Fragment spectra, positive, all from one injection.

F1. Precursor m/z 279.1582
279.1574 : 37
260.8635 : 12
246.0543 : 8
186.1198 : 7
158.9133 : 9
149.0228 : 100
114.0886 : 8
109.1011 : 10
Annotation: Fragments with one fitting formula: 109.1011 C8H13+. No confident formula. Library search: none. Eluted at 78 s.

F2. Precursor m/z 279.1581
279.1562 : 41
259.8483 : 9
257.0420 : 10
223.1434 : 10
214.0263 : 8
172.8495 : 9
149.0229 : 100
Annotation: No confident formula. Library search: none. Eluted at 141 s.

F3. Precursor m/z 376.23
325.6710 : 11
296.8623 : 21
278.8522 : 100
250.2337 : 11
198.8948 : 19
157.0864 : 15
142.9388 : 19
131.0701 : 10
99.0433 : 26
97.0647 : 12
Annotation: Fragments with one fitting formula: 131.0701 C6H11O3+, 97.0647 C6H9O+. No confident formula. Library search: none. Eluted at 155 s.

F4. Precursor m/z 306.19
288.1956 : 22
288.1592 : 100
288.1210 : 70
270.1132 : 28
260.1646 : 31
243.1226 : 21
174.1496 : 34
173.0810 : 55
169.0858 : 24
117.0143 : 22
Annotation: No confident formula. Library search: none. Eluted at 162 s.

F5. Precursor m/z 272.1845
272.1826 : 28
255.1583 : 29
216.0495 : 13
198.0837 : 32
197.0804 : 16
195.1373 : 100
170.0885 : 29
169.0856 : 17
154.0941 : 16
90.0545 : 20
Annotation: Fragments with one fitting formula: 90.0545 C3H8NO2+. No confident formula. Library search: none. Eluted at 166 s.

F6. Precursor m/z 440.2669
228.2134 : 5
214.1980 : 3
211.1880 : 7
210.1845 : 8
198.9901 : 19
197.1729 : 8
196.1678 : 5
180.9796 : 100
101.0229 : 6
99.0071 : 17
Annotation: Fragments with one fitting formula: 101.0229 C4H5O3+, 99.0071 C4H3O3+. No confident formula. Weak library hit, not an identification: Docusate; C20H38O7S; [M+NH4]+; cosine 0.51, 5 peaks. Eluted at 168 s.

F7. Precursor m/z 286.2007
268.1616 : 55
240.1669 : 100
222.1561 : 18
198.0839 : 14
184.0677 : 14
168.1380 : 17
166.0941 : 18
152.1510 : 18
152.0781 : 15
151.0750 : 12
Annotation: Fragments with one fitting formula: 168.1380 C10H18NO+. No confident formula. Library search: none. Eluted at 168 s.

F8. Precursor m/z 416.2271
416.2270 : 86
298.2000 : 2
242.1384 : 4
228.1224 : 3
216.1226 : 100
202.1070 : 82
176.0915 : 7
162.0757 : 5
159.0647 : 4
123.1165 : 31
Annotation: Fragments with one fitting formula: 123.1165 C9H15+. No confident formula. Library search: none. Eluted at 169 s.

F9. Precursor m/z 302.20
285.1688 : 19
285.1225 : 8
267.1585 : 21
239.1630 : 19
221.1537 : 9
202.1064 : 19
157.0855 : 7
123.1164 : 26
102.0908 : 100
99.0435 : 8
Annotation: Fragments with one fitting formula: 123.1164 C9H15+. No confident formula. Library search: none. Eluted at 172 s.

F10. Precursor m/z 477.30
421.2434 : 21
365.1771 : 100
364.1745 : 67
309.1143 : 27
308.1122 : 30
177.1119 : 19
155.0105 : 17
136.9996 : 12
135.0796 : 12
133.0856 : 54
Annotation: Fragments with one fitting formula: 133.0856 C6H13O3+. Possible markers: 133.0856 (polyethylene glycol unit). No confident formula. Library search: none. Eluted at 175 s.

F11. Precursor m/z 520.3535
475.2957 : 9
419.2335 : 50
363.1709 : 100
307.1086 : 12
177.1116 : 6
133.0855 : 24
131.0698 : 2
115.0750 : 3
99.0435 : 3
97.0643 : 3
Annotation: Fragments with one fitting formula: 133.0855 C6H13O3+. Possible markers: 133.0855 (polyethylene glycol unit). No confident formula. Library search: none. Eluted at 181 s.

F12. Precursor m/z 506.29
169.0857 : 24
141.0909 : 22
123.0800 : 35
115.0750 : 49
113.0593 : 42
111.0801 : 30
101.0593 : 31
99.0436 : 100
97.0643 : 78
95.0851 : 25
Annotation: Fragments with one fitting formula: 141.0909 C8H13O2+, 123.0800 C8H11O+, 115.0750 C6H11O2+, 113.0593 C6H9O2+, 111.0801 C7H11O+, 101.0593 C5H9O2+, 99.0436 C5H7O2+, 97.0643 C6H9O+, 95.0851 C7H11+. No confident formula. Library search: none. Eluted at 184 s.

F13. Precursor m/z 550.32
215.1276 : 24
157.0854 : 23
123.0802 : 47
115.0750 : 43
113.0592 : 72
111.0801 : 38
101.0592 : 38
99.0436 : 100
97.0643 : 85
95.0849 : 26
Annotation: Fragments with one fitting formula: 157.0854 C8H13O3+, 123.0802 C8H11O+, 115.0750 C6H11O2+, 113.0592 C6H9O2+, 111.0801 C7H11O+, 101.0592 C5H9O2+, 99.0436 C5H7O2+, 97.0643 C6H9O+, 95.0849 C7H11+. No confident formula. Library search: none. Eluted at 187 s.

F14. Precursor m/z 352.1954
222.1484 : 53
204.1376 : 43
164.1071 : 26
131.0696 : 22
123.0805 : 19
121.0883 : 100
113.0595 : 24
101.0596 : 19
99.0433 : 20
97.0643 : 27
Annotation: Fragments with one fitting formula: 164.1071 C10H14NO+, 123.0805 C8H11O+, 113.0595 C6H9O2+, 101.0596 C5H9O2+, 97.0643 C6H9O+. No confident formula. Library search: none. Eluted at 189 s.

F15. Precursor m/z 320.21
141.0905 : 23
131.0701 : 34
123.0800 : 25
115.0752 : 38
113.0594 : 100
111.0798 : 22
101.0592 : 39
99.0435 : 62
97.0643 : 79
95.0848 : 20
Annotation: Fragments with one fitting formula: 141.0905 C8H13O2+, 115.0752 C6H11O2+, 113.0594 C6H9O2+, 97.0643 C6H9O+, 95.0848 C7H11+. No confident formula. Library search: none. Eluted at 190 s.

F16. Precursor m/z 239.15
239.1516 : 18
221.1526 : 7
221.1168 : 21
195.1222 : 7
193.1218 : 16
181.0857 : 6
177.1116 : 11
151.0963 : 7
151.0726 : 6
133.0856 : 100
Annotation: Fragments with one fitting formula: 133.0856 C6H13O3+. Possible markers: 133.0856 (polyethylene glycol unit). No confident formula. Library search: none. Eluted at 194 s.

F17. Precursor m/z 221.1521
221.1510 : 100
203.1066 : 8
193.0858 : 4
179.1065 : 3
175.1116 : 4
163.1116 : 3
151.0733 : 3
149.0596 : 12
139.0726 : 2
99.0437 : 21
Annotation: Fragments with one fitting formula: 163.1116 C11H15O+, 99.0437 C5H7O2+. No confident formula. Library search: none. Eluted at 214 s.

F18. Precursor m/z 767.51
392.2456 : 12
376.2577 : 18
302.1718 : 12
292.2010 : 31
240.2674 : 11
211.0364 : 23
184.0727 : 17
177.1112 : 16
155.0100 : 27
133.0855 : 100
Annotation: Fragments with one fitting formula: 133.0855 C6H13O3+. Possible markers: 133.0855 (polyethylene glycol unit). No confident formula. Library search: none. Eluted at 214 s.

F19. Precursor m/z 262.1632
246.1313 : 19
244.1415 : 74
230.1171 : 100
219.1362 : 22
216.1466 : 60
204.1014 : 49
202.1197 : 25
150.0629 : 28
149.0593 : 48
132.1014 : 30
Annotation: Fragments with one fitting formula: 132.1014 C6H14NO2+. No confident formula. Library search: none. Eluted at 220 s.

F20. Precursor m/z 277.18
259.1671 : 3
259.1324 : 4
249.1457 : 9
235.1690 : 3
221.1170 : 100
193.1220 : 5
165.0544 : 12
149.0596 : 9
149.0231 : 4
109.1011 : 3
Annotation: No confident formula. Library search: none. Eluted at 221 s.

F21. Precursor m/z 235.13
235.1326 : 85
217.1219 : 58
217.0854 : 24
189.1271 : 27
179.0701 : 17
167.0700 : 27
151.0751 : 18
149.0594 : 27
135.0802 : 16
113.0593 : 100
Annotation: Fragments with one fitting formula: 113.0593 C6H9O2+. No confident formula. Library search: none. Eluted at 221 s.

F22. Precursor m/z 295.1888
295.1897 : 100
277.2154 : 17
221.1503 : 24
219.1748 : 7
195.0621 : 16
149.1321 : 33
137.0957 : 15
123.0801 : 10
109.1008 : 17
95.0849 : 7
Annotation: Fragments with one fitting formula: 149.1321 C11H17+, 137.0957 C9H13O+, 123.0801 C8H11O+, 109.1008 C8H13+, 95.0849 C7H11+. No confident formula. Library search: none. Eluted at 221 s.

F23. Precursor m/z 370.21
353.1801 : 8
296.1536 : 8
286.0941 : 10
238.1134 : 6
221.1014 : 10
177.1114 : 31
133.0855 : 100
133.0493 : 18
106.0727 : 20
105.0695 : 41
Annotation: Fragments with one fitting formula: 133.0855 C6H13O3+, 105.0695 C8H9+. Possible markers: 133.0855 (polyethylene glycol unit). No confident formula. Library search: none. Eluted at 224 s.

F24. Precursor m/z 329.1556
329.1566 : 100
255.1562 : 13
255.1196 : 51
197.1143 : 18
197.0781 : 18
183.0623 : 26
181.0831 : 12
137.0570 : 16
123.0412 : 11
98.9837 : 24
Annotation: No confident formula. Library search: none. Eluted at 226 s.

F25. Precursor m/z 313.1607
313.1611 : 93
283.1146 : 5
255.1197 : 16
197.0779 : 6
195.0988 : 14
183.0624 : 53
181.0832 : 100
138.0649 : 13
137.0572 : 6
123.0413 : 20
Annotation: No confident formula. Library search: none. Eluted at 227 s.

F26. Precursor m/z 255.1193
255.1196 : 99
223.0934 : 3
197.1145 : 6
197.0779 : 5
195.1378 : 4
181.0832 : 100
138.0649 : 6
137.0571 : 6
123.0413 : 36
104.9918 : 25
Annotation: No confident formula. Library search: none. Eluted at 229 s.

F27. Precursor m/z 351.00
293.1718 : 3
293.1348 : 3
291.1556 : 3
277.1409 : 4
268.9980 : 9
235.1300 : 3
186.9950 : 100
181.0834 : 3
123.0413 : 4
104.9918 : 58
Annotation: Probably not a sample metabolite as such: salt cluster ion, C8H12O8Na5+. Estimated probability 0.66. Eluted at 231 s.

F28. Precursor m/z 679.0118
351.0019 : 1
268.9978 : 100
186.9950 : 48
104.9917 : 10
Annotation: Likely inorganic or metal-containing ion. A better scan would help confirm this. Estimated probability 0.78. Eluted at 231 s.

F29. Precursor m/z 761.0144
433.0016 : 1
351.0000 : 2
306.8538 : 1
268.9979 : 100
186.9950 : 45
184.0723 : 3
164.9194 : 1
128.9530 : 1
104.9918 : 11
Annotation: Probably not a sample metabolite as such: salt cluster ion, C18H27O18Na10+. Estimated probability 0.85. Eluted at 232 s.

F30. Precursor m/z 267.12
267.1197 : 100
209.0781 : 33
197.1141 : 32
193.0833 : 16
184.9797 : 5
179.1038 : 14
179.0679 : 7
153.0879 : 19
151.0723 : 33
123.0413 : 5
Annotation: No confident formula. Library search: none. Eluted at 235 s.

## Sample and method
Organism: Homo sapiens
Instrument: LTQ Orbitrap Velos
Sample: treatment: icMERS-CoV infection; method: lipidomics, positive mode, HSS T3 column, LTQ Orbitrap Velos; extract: MPLEx chloroform phase (lipids); material: primary human microvascular endothelial cells; time: 12 h
Study: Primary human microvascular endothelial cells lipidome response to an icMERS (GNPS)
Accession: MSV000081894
